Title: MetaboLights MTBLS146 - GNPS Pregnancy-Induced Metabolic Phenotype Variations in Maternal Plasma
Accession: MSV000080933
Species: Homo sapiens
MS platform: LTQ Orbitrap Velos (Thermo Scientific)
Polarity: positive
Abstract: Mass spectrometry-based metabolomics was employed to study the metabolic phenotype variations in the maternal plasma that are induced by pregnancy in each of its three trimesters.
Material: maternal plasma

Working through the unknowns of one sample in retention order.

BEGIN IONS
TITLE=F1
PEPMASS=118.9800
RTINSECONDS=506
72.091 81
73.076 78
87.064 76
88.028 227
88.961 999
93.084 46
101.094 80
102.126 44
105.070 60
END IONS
Likely inorganic or metal-containing ion. A better scan would help confirm this.

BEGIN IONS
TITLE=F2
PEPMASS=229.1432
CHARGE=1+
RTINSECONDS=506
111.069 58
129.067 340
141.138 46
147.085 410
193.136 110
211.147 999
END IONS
Tentative composition C12H21O4+. A better scan would help confirm this. Much of the strong signal is not assigned to this ion.

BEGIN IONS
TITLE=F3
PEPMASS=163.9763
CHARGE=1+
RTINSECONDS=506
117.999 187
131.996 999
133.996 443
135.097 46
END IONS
Likely inorganic or metal-containing ion. A better scan would help confirm this.

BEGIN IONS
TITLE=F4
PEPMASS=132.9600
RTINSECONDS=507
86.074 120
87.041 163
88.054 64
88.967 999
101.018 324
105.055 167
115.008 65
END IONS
Likely inorganic or metal-containing ion. A better scan would help confirm this.

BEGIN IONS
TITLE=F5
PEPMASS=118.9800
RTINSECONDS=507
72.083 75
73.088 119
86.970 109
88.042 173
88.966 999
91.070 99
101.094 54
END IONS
Likely inorganic or metal-containing ion. A better scan would help confirm this.

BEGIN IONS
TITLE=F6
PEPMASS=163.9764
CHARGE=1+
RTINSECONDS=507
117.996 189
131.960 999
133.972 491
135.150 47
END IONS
Likely inorganic or metal-containing ion. A better scan would help confirm this.

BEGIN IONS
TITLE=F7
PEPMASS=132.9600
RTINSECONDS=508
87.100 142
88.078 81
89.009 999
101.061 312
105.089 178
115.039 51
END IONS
Likely inorganic or metal-containing ion. A better scan would help confirm this.

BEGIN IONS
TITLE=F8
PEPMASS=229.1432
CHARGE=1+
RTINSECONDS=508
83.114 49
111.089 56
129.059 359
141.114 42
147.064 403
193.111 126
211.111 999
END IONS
The ion is C12H21O4+. A better scan would help confirm this. Much of the strong signal is not assigned to this ion.
